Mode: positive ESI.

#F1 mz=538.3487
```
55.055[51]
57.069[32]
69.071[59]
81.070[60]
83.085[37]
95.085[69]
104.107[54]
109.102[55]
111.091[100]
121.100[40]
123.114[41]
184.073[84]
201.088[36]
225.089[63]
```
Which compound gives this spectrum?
Low-mass fragments fit 111.091 C6H11N2+, 109.102 C8H13+, 104.107 C5H14NO+, 95.085 C7H11+, 83.085 C6H11+, 81.070 C6H9+, 69.071 C5H9+, 57.069 C4H9+, 55.055 C4H7+. Possible markers: 104.107 (choline). RT 2381 s.

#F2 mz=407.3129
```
55.019[23]
55.053[16] "C4H7+"
57.071[22] "C4H9+"
69.071[34] "C5H9+"
71.086[18] "C5H11+"
81.069[20] "C6H9+"
83.085[36] "C6H11+"
95.086[34] "C7H11+"
97.028[100] "C5H5O2+"
97.101[28] "C7H13+"
109.102[22] "C8H13+"
123.081[18] "C8H11O+"
123.115[21]
143.034[66] "C6H7O4+"
```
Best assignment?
Ion formula probably C25H43O4+. RT 2382 s.

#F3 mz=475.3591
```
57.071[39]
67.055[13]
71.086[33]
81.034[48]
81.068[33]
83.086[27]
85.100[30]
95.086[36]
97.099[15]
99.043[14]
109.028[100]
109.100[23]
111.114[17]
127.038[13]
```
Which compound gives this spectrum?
Ranked ion formulas (unconfirmed): C26H51O7+ (82% of fragment height). Top candidate: [M+H]+ of C26H50O7. If C26H51O7+: main product ions: 127.038 C6H7O3+, 109.100 C8H13+, 109.028 C6H5O2+, 99.043 C5H7O2+, 95.086 C7H11+, 85.100 C6H13+, 83.086 C6H11+, 81.068 C6H9+, 81.034 C5H5O+, 71.086 C5H11+, 67.055 C5H7+, 57.071 C4H9+. RT 2383 s.

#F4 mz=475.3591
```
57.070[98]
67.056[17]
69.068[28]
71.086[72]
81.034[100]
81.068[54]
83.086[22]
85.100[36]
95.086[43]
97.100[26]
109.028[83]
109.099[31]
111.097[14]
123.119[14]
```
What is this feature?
Low-mass fragments fit 97.100 C7H13+, 95.086 C7H11+, 85.100 C6H13+, 81.034 C5H5O+, 71.086 C5H11+, 57.070 C4H9+. Ranked ion formulas (unconfirmed): C26H51O7+ (63% of fragment height). RT 2383 s.

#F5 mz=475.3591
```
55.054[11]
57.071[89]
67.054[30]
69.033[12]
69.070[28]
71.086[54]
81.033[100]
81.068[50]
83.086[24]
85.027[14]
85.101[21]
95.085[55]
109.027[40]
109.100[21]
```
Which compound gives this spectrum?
Low-mass fragments fit 95.085 C7H11+, 85.101 C6H13+, 83.086 C6H11+, 71.086 C5H11+, 69.070 C5H9+, 67.054 C5H7+, 55.054 C4H7+. RT 2383 s.

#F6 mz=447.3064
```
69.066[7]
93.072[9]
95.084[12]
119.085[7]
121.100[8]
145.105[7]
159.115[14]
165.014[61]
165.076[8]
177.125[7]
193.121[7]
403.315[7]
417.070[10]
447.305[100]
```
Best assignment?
Precursor loses CO2 to 403.315. Low-mass fragments fit 119.085 C9H11+. Ranked ion formulas (unconfirmed): C25H44NaO5+ (69% of fragment height). RT 2384 s.

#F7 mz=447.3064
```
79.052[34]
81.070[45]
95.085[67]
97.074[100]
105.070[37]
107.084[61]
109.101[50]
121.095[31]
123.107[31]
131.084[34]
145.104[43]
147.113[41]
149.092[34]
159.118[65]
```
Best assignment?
Low-mass fragments fit 109.101 C8H13+, 105.070 C8H9+, 95.085 C7H11+, 81.070 C6H9+. RT 2384 s.

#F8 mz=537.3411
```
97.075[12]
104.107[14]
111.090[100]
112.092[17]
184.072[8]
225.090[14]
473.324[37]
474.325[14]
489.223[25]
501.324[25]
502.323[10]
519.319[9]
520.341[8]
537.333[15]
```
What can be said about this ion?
Precursor loses CH2O2 + H2O to 473.324. Low-mass fragments fit 104.107 C5H14NO+. RT 2385 s.

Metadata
Organism: Sarcandra hainanensis
Instrument: 6520B Q-TOF LC/MS
Preparation in this study: Plant extract analysed by UPLC-MS/MS on an Agilent 6520B Q-TOF in positive mode, with separate acquisitions for precursor ranges 200-400, 400-600 and 600-1000.
Sample: material: plant extract
Study: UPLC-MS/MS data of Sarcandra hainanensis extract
